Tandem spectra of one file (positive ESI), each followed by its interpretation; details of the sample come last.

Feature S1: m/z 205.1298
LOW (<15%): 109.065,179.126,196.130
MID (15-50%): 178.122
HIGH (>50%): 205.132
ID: Tentative composition C10H18N2NaO+. This scan alone may not settle the call. Observed at 195 s.

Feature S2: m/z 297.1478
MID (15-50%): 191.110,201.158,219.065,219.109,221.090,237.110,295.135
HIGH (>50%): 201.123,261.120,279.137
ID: Tentative composition C19H21O3+. Some main peaks are unassigned, so the spectrum may be mixed. Observed at 194 s.

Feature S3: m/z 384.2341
LOW (<15%): 102.067,107.066,291.196 [C18H27O3+ (loss of H8NNaO3)],364.201
MID (15-50%): 134.092,155.093,177.109,283.174
HIGH (>50%): 89.059 [C4H9O2+],133.083
ID: Tentative composition C18H35NNaO6+. This ion alone may not settle the call. Observed at 192 s.

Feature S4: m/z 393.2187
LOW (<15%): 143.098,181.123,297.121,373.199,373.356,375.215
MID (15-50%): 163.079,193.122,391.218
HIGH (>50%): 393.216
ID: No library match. Formula: undetermined. Observed at 212 s.

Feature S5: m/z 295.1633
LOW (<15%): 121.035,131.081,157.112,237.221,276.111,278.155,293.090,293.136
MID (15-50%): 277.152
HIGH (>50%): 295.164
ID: Tentative composition C15H23N2O4+. This scan alone may not settle the call. Observed at 190 s.

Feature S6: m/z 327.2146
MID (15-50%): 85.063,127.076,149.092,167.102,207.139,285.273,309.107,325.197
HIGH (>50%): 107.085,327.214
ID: Tentative composition C18H31O5+. This scan alone may not settle the call. Some main peaks are unassigned, so the spectrum may be mixed. Observed at 204 s.

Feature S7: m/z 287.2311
LOW (<15%): 109.102,127.113,185.171,287.232 [C15H31N2O3+ (precursor)]
HIGH (>50%): 184.170 [C11H22NO+]
ID: Likely formula C15H30N2O3 ([M+H]+, ion C15H31N2O3+). This scan alone may not settle the call. Observed at 194 s.
Possible structures for C15H30N2O3 [M+H]+ (probability): carboxymethyl-dimethyl-[3-(octanoylamino)propyl]azanium, CCCCCCCC(=O)NCCC[N+](C)(C)CC(=O)[O-], p=0.32 | none of these, p=0.68

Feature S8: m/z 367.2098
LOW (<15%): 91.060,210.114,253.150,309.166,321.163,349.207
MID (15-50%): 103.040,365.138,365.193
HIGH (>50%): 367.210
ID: Tentative composition C18H32NaO6+. This scan alone may not settle the call. Observed at 190 s.

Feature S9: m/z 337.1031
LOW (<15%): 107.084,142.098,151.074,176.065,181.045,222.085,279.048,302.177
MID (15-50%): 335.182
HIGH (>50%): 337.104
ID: Composition C18H18NaO5+; not identified further. This ion alone may not settle the call. Observed at 209 s.

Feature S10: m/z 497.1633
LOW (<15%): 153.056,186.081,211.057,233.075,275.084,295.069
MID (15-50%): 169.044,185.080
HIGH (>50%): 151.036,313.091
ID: Composition C23H29O12+; not identified further. This scan alone may not settle the call. Some main peaks are unassigned, so the spectrum may be mixed. Observed at 201 s.

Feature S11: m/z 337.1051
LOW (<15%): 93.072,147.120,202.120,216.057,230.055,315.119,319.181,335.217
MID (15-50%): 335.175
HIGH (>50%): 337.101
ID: Tentative composition C18H18NaO5+. This ion alone may not settle the call. Observed at 214 s.

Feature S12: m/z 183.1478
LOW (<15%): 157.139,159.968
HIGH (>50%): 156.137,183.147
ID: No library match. Ranked ion formulas (unconfirmed): C10H19N2O+, score 0.22. Losses from the precursor: HCN to 156.137. Observed at 197 s.

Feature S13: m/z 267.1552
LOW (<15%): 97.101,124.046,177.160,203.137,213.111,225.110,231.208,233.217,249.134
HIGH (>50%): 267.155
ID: Tentative composition C13H24NaO4+. This scan alone may not settle the call. Observed at 212 s.

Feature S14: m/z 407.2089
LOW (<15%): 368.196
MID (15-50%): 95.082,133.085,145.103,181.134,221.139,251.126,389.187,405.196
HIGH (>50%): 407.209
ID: Tentative composition C22H31O7+. This scan alone may not settle the call. Observed at 216 s.

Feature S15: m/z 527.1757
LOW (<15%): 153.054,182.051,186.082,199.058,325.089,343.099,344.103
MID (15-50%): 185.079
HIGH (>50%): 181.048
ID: Composition C24H31O13+; not identified further. This scan alone may not settle the call. Some main peaks are unassigned, so the spectrum may be mixed. Observed at 196 s.

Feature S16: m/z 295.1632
LOW (<15%): 121.041,127.076 [C7H11O2+],160.061 [C6H10NO4+],161.092 [C6H13N2O3+],173.055 [C6H9N2O4+],211.124 [C14H15N2+ (loss of CH8O4)],261.156,278.158
HIGH (>50%): 277.154 [C15H21N2O3+ (loss of H2O)],295.165 [C15H23N2O4+ (precursor)]
ID: Likely formula C15H22N2O4 ([M+H]+, ion C15H23N2O4+). This scan alone may not settle the call. Observed at 204 s.

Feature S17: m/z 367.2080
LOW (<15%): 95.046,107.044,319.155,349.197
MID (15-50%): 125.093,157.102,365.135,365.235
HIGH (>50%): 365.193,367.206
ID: Tentative composition C18H32NaO6+. This scan alone may not settle the call. Observed at 209 s.

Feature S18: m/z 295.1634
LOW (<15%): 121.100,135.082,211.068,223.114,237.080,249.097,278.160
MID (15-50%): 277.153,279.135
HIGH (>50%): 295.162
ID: Tentative composition C15H23N2O4+. This scan alone may not settle the call. Observed at 192 s.

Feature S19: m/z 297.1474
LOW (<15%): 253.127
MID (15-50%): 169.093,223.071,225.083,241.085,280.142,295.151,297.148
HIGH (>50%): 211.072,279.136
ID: Likely formula C19H20O3 ([M+H]+, ion C19H21O3+). Some main peaks are unassigned, so the spectrum may be mixed. Observed at 206 s.

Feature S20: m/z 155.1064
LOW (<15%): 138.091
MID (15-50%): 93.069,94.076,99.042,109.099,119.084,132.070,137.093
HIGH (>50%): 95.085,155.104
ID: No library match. Formula: undetermined. Losses from the precursor: 2 H2O to 119.084, C2H4O2 to 95.085. Observed at 213 s.

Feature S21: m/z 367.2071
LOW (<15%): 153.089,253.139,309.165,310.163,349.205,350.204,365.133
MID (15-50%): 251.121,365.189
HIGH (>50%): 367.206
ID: Tentative composition C18H32NaO6+. This scan alone may not settle the call. Observed at 205 s.

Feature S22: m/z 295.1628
LOW (<15%): 93.070 [C7H9+],122.036,143.110,205.101,209.120,216.134,293.124
MID (15-50%): 121.042
HIGH (>50%): 277.152 [C15H21N2O3+ (loss of H2O)],295.164 [C15H23N2O4+ (precursor)]
ID: Tentative composition C15H23N2O4+. This scan alone may not settle the call. Observed at 191 s.

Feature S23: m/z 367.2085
LOW (<15%): 233.113 [C12H18NaO3+],252.135,291.153,309.163,310.168,349.193,365.136,365.189
HIGH (>50%): 251.123 [C12H20NaO4+],367.207 [C18H32NaO6+ (precursor)]
ID: Tentative composition C18H32NaO6+. This scan alone may not settle the call. Observed at 203 s.

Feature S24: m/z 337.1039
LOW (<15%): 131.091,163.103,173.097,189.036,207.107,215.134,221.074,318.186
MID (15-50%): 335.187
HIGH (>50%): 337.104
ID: Tentative composition C18H18NaO5+. This ion alone may not settle the call. Observed at 204 s.

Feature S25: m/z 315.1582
LOW (<15%): 133.065 [C9H9O+],225.103,280.139,281.146
MID (15-50%): 107.048 [C7H7O+],149.057,189.116,297.146 [C19H21O3+ (loss of H2O)]
HIGH (>50%): 211.078,279.136 [C19H19O2+ (loss of 2 H2O)]
ID: Likely formula C19H22O4 ([M+H]+, ion C19H23O4+). Observed at 208 s.

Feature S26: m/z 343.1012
LOW (<15%): 132.096,134.050,137.053,163.080,182.048,199.053,250.118,341.138
MID (15-50%): 325.098
HIGH (>50%): 181.048 [C9H9O4+]
ID: Tentative composition C15H19O9+. This scan alone may not settle the call. Observed at 197 s.

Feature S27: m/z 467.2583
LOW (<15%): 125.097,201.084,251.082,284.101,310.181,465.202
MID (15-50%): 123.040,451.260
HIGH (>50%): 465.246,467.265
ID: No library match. Formula: undetermined. Observed at 206 s.

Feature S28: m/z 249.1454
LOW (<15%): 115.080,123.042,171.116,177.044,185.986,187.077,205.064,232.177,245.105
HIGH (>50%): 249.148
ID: Composition C13H22NaO3+; not identified further. This scan alone may not settle the call. Observed at 208 s.

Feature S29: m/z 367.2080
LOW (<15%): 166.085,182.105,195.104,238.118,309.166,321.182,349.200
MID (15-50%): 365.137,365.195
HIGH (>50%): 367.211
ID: Tentative composition C18H32NaO6+. This scan alone may not settle the call. Observed at 191 s.

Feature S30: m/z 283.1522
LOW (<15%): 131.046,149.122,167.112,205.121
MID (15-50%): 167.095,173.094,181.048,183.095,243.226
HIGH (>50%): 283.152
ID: Tentative composition C15H23O5+. This scan alone may not settle the call. Observed at 190 s.

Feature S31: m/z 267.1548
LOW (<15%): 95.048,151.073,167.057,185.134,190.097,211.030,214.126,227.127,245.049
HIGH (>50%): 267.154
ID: Tentative composition C13H24NaO4+. This scan alone may not settle the call. Observed at 208 s.

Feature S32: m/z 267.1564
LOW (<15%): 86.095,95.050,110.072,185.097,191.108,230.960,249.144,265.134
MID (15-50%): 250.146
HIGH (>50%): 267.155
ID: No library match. Formula: undetermined. Fragments with one fitting formula: 86.095 C5H12N+. Commonly read as 86.095 (leucine or isoleucine immonium), though other structures fit. Observed at 207 s.

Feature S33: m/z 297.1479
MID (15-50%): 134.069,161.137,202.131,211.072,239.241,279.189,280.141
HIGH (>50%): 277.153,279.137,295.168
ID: Composition C19H21O3+; not identified further. This scan alone may not settle the call. Some main peaks are unassigned, so the spectrum may be mixed. Observed at 201 s.

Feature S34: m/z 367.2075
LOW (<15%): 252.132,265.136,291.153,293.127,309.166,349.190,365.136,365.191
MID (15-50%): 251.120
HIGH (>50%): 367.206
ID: Tentative composition C18H32NaO6+. This scan alone may not settle the call. Observed at 202 s.

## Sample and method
Sample origin: Homo sapiens
Acquired on: maXis
Study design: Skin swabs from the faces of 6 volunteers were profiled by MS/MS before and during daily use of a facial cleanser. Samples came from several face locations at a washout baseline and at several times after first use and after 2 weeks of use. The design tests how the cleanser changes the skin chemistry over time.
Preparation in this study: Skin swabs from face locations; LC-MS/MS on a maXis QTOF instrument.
Treatment: Colgate facial cleanser
Time: day 1, 0 hours after first use
Material: facial skin swab
Project: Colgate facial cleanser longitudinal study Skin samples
